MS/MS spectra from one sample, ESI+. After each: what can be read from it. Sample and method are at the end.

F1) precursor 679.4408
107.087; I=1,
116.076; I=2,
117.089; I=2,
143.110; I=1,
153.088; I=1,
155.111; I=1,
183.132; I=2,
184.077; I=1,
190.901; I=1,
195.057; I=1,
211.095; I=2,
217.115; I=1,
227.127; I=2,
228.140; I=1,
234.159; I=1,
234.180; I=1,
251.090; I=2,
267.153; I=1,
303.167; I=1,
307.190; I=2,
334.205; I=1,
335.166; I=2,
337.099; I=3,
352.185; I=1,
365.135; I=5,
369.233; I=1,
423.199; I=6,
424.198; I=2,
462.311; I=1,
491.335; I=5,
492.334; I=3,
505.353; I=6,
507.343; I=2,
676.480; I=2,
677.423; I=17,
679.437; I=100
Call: Composition C36H64NaO10+; not identified further. This ion alone may not settle the call. It comes off at 8.1 min.

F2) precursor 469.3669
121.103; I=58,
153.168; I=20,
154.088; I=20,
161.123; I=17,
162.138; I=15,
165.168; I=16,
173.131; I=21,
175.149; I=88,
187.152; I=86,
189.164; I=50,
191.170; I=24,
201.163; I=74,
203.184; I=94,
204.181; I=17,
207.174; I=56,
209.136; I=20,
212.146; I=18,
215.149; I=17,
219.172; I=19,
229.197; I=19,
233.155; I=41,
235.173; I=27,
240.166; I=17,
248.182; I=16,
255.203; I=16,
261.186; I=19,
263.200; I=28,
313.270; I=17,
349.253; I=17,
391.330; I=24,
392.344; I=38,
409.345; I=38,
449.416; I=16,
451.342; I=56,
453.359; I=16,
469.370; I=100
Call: Ion formula probably C31H49O3+. Much of the strong signal is not assigned to this ion. It comes off at 8.1 min.

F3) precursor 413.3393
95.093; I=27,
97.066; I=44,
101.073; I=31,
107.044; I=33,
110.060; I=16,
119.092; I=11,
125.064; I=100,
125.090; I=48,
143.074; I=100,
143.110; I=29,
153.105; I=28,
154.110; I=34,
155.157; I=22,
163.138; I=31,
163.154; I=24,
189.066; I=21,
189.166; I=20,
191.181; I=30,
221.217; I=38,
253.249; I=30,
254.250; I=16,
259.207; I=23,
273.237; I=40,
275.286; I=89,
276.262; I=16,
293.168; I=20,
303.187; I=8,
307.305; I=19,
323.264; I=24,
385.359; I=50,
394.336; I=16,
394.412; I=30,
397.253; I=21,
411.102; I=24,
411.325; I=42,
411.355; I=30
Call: Ion formula probably C28H45O2+. A better scan would help confirm this. Much of the strong signal is not assigned to this ion. It comes off at 8.0 min.

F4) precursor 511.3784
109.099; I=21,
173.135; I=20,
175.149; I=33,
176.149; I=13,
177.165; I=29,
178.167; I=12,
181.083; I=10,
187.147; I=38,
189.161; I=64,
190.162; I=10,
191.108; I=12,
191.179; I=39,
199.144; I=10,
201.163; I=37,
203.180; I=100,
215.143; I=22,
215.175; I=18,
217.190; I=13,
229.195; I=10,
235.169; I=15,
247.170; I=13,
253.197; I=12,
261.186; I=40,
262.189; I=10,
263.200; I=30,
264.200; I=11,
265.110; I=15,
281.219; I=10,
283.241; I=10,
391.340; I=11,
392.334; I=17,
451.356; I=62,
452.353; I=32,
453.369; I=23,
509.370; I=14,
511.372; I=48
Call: Composition C33H51O4+; not identified further. A better scan would help confirm this. It comes off at 8.1 min.
Assigned peaks: 511.372 precursor; 453.369 C31H49O2+; 451.356 C31H47O2+; 283.241 C21H31+; 263.200 C17H27O2+; 261.186 C17H25O2+; 247.170 C16H23O2+; 235.169 C15H23O2+; 229.195 C17H25+; 215.143 C15H19O+; 203.180 C15H23+; 201.163 C15H21+; 191.179 C14H23+; 187.147 C14H19+; 177.165 C13H21+; 175.149 C13H19+

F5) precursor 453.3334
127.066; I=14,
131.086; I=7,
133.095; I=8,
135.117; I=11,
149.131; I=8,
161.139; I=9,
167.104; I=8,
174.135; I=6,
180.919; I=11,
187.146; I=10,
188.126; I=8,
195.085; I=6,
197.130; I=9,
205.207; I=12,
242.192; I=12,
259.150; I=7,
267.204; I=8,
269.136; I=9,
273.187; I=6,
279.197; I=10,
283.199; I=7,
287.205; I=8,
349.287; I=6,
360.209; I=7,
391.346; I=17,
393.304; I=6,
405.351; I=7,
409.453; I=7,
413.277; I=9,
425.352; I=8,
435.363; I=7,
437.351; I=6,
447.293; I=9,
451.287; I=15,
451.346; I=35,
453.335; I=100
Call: Ion formula probably C30H45O3+. A better scan would help confirm this. It comes off at 8.0 min.

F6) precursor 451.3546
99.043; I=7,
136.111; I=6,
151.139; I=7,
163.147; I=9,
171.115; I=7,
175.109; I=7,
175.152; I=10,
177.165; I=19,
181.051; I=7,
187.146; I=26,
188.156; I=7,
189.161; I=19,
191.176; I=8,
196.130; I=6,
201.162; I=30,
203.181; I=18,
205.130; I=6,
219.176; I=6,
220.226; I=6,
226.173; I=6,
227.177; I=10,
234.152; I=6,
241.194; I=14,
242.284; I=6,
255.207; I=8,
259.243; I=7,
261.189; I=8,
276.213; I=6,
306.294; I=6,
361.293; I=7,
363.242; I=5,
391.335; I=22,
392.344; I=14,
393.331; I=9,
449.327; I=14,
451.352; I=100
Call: Ion formula probably C31H47O2+. It comes off at 8.1 min.

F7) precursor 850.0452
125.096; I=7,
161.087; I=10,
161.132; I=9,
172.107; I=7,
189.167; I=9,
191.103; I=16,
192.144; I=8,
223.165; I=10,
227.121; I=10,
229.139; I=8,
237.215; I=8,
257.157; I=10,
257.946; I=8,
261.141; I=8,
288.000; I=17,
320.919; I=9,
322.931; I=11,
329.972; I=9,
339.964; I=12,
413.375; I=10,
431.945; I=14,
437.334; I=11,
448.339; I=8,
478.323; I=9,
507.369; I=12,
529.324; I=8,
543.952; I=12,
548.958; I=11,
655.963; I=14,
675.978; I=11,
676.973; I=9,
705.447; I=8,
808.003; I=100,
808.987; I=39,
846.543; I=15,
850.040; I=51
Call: Precursor loses C3H6 to 808.003. Small ions: 161.132 C12H17+. No confident formula. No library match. It comes off at 8.0 min.

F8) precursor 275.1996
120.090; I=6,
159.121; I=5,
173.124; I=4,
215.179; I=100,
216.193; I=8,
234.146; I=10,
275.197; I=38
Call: Ion formula probably C18H27O2+. It comes off at 8.1 min.
Assigned peaks: 275.197 precursor; 215.179 C16H23+

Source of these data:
Instrument: maXis
Run type: blank
Project: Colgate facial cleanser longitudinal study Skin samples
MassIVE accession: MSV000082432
